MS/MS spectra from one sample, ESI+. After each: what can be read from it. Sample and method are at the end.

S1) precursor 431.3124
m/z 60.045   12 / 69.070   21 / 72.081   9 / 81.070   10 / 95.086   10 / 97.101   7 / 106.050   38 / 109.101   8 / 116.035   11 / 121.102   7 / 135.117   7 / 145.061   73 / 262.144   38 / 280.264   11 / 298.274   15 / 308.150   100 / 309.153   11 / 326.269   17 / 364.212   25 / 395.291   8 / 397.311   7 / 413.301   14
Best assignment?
C22H43N2O6+; most likely C22H42N2O6 as [M+H]+. No structure assigned. Class: Carboxylic acids and derivatives. Retention time: 5.2 min.
Candidates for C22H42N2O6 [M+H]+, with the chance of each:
N-3-hydroxy-13-methyl-hexadecanoyl glycyl-serine, CC(C)CCCCCCCCCCCC(O)CC(=O)NCC(=O)NC(CO)C(=O)O, p=0.23
CCCCCCCCCCCCCCC(O)CC(=O)NCC(=O)NC(CO)C(=O)O (in silico), p=0.06
CCCC(C)CCCCCCCCCC(O)CC(=O)NCC(=O)NC(CO)C(=O)O, p=0.03
something else, p=0.68
Assigned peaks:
60.045 = C2H6NO+
69.070 = C5H9+
72.081 = C4H10N+
81.070 = C6H9+
95.086 = C7H11+
97.101 = C7H13+
106.050 = C3H8NO3+
109.101 = C8H13+
116.035 = C4H6NO3+
121.102 = C9H13+
135.117 = C10H15+
145.061 = C5H9N2O3+
280.264 = C18H34NO+
298.274 = C18H36NO2+
326.269 = C19H36NO3+
395.291 = C22H39N2O4+ (loss of 2 H2O)
413.301 = C22H41N2O5+ (loss of H2O)

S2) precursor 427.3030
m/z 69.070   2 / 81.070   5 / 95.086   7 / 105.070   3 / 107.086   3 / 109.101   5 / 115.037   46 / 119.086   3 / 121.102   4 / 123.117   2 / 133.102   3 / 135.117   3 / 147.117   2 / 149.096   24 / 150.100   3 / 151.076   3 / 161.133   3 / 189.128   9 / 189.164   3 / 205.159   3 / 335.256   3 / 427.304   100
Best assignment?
Best ion formula, uncertain: C22H44NaO6+. Retention time: 5.2 min.
Assigned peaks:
69.070 = C5H9+
81.070 = C6H9+
95.086 = C7H11+
105.070 = C8H9+
107.086 = C8H11+
109.101 = C8H13+
115.037 = C3H8NaO3+
119.086 = C9H11+
121.102 = C9H13+
123.117 = C9H15+
133.102 = C10H13+
135.117 = C10H15+
147.117 = C11H15+
149.096 = C10H13O+
151.076 = C9H11O2+
161.133 = C12H17+
189.128 = C13H17O+
189.164 = C14H21+
205.159 = C14H21O+
335.256 = C19H36NaO3+ (loss of C3H8O3)
427.304 = C22H44NaO6+ precursor

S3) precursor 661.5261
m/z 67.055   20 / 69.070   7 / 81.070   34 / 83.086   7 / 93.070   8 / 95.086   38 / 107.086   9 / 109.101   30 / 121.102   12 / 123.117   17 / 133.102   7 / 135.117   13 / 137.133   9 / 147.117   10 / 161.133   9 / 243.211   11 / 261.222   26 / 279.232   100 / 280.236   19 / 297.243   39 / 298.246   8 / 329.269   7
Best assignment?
Tentative formulas, best first: C37H73O9+ (score 0.87, explains 91%). If right, neutral C37H72O9, [M+H]+. Assuming C37H73O9+: assigned ions: 329.269 C19H37O4+, 297.243 C18H33O3+, 279.232 C18H31O2+, 261.222 C18H29O+, 243.211 C18H27+, 161.133 C12H17+, 147.117 C11H15+, 137.133 C10H17+, 135.117 C10H15+, 133.102 C10H13+, 123.117 C9H15+, 121.102 C9H13+, 109.101 C8H13+, 107.086 C8H11+, 95.086 C7H11+, 93.070 C7H9+, 83.086 C6H11+, 81.070 C6H9+, 69.070 C5H9+, 67.055 C5H7+. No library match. Retention time: 5.2 min.

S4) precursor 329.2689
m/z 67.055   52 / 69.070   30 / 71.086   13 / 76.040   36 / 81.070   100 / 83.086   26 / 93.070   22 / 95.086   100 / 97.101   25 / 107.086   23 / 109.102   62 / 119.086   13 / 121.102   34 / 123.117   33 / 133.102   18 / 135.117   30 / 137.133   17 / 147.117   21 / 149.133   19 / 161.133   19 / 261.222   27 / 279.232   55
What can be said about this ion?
C19H37O4+; most likely C19H36O4 as [M+H]+. No structure assigned. Retention time: 5.2 min.
Assigned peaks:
67.055 = C5H7+
69.070 = C5H9+
71.086 = C5H11+
81.070 = C6H9+
83.086 = C6H11+
93.070 = C7H9+
95.086 = C7H11+
97.101 = C7H13+
107.086 = C8H11+
109.102 = C8H13+
119.086 = C9H11+
121.102 = C9H13+
123.117 = C9H15+
133.102 = C10H13+
135.117 = C10H15+
137.133 = C10H17+
147.117 = C11H15+
149.133 = C11H17+
161.133 = C12H17+
261.222 = C18H29O+ (loss of CH8O3)
279.232 = C18H31O2+ (loss of CH6O2)

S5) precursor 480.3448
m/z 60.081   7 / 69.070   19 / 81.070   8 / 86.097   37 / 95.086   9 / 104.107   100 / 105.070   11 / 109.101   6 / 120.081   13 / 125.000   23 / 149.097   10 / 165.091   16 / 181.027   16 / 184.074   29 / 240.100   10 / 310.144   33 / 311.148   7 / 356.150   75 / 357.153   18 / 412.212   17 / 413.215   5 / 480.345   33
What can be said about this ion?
C24H51NO6P+; most likely C24H50NO6P as [M+H]+. No structure assigned. Class: Glycerophospholipids. Retention time: 5.2 min.
Assigned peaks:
60.081 = C3H10N+
69.070 = C5H9+
81.070 = C6H9+
86.097 = C5H12N+
95.086 = C7H11+
104.107 = C5H14NO+
105.070 = C8H9+
109.101 = C8H13+
120.081 = C8H10N+
125.000 = C2H6O4P+
149.097 = C10H13O+
165.091 = C10H13O2+
181.027 = C5H10O5P+
184.074 = C5H15NO4P+
240.100 = C8H19NO5P+
480.345 = C24H51NO6P+ precursor

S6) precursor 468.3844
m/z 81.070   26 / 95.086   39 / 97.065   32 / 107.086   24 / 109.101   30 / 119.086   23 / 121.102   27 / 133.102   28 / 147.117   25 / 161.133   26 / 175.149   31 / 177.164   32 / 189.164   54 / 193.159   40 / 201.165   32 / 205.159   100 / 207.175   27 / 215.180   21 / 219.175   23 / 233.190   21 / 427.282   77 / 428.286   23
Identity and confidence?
Best ion formula, uncertain: C31H50NO2+. This ion alone may not settle the call. Retention time: 5.2 min.
Assigned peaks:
81.070 = C6H9+
95.086 = C7H11+
97.065 = C6H9O+
107.086 = C8H11+
109.101 = C8H13+
119.086 = C9H11+
121.102 = C9H13+
133.102 = C10H13+
147.117 = C11H15+
161.133 = C12H17+
175.149 = C13H19+
177.164 = C13H21+
189.164 = C14H21+
193.159 = C13H21O+
201.165 = C15H21+
205.159 = C14H21O+
207.175 = C14H23O+
215.180 = C16H23+
219.175 = C15H23O+
233.190 = C16H25O+

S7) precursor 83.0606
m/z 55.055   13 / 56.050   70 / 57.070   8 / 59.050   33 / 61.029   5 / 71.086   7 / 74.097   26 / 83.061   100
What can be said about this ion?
Ion formula C4H7N2+; adduct and structure open. Possibly formed in the source. Retention time: 5.3 min.

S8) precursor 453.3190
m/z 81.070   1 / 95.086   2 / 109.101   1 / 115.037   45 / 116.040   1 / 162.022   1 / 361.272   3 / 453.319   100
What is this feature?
Best ion formula, uncertain: C24H46NaO6+. Retention time: 5.3 min.
Assigned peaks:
115.037 = C3H8NaO3+
361.272 = C21H38NaO3+ (loss of C3H8O3)
453.319 = C24H46NaO6+ precursor

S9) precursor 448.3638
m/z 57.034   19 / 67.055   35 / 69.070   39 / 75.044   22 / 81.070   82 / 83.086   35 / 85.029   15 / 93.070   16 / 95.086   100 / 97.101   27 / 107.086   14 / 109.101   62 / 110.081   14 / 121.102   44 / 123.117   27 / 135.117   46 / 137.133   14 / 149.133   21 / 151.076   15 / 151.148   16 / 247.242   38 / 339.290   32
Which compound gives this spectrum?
Best ion formula, uncertain: C24H50NO6+. Retention time: 5.3 min.
Assigned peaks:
57.034 = C3H5O+
67.055 = C5H7+
69.070 = C5H9+
75.044 = C3H7O2+
81.070 = C6H9+
83.086 = C6H11+
85.029 = C4H5O2+
93.070 = C7H9+
95.086 = C7H11+
97.101 = C7H13+
107.086 = C8H11+
109.101 = C8H13+
121.102 = C9H13+
123.117 = C9H15+
135.117 = C10H15+
137.133 = C10H17+
149.133 = C11H17+
151.076 = C9H11O2+
151.148 = C11H19+
339.290 = C21H39O3+

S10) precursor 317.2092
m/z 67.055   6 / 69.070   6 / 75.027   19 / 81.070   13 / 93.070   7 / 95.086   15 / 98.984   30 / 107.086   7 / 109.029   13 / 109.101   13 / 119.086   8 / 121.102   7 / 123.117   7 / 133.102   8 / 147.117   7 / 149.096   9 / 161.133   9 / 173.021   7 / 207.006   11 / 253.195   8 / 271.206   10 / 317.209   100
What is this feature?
C18H30NaO3+; most likely C18H30O3 as [M+Na]+. No structure assigned. This ion alone may not settle the call. Retention time: 5.3 min.
Assigned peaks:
67.055 = C5H7+
69.070 = C5H9+
81.070 = C6H9+
93.070 = C7H9+
95.086 = C7H11+
107.086 = C8H11+
109.029 = C6H5O2+
109.101 = C8H13+
119.086 = C9H11+
121.102 = C9H13+
123.117 = C9H15+
133.102 = C10H13+
147.117 = C11H15+
149.096 = C10H13O+
161.133 = C12H17+
317.209 = C18H30NaO3+ precursor

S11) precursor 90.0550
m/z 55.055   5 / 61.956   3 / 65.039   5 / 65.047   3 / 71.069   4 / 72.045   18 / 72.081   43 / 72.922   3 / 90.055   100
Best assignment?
C3H8NO2+; most likely C3H7NO2 as [M+H]+. No structure assigned. Retention time: 5.3 min.

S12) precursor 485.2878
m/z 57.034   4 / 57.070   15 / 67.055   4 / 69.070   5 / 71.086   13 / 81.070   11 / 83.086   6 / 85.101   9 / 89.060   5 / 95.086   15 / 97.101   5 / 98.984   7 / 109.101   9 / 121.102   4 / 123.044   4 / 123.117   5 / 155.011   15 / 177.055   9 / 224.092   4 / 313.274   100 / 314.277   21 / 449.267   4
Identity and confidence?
Tentatively the lipid LPG 16:0 (C22H45O9P, [M+H]+). Retention time: 5.3 min.
Assigned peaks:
57.070 = C4H9+
67.055 = C5H7+
69.070 = C5H9+
71.086 = C5H11+
81.070 = C6H9+
83.086 = C6H11+
85.101 = C6H13+
89.060 = C4H9O2+
95.086 = C7H11+
97.101 = C7H13+
98.984 = H4O4P+
109.101 = C8H13+
123.044 = C7H7O2+
123.117 = C9H15+
155.011 = C3H8O5P+
177.055 = C10H9O3+
313.274 = C19H37O3+

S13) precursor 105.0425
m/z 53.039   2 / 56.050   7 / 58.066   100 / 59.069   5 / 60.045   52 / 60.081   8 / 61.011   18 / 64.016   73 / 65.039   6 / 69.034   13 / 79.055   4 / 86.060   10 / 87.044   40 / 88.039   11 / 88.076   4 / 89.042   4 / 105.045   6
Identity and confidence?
Ion formula C4H6N2Na+; adduct and structure open. This ion alone may not settle the call. Some main peaks are unassigned, so the spectrum may be mixed. Retention time: 5.3 min.

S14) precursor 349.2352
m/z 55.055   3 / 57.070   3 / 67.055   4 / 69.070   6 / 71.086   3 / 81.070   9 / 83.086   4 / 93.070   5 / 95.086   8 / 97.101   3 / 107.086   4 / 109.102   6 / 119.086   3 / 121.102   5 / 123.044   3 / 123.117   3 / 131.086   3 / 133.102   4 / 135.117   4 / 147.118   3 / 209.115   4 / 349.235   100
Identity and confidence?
C19H34NaO4+; most likely C19H34O4 as [M+Na]+. No structure assigned. Retention time: 5.3 min.
Assigned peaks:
55.055 = C4H7+
57.070 = C4H9+
67.055 = C5H7+
69.070 = C5H9+
71.086 = C5H11+
81.070 = C6H9+
83.086 = C6H11+
93.070 = C7H9+
95.086 = C7H11+
97.101 = C7H13+
107.086 = C8H11+
109.102 = C8H13+
119.086 = C9H11+
121.102 = C9H13+
123.044 = C7H7O2+
123.117 = C9H15+
131.086 = C10H11+
133.102 = C10H13+
135.117 = C10H15+
147.118 = C11H15+
209.115 = C10H18NaO3+
349.235 = C19H34NaO4+ precursor

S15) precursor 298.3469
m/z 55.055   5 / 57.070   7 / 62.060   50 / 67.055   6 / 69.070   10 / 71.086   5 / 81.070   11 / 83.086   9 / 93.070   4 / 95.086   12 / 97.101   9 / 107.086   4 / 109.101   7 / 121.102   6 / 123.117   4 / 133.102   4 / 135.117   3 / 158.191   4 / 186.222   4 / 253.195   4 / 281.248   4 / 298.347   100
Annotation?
Low-mass fragments fit 158.191 C10H24N+, 97.101 C7H13+, 95.086 C7H11+, 93.070 C7H9+, 83.086 C6H11+, 81.070 C6H9+, 71.086 C5H11+, 69.070 C5H9+, 67.055 C5H7+, 62.060 C2H8NO+, 57.070 C4H9+, 55.055 C4H7+. Formula: undetermined. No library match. Retention time: 5.3 min.

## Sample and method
Sample origin: Mus musculus
Mass spectrometer: Q Exactive
Material: feces
Study: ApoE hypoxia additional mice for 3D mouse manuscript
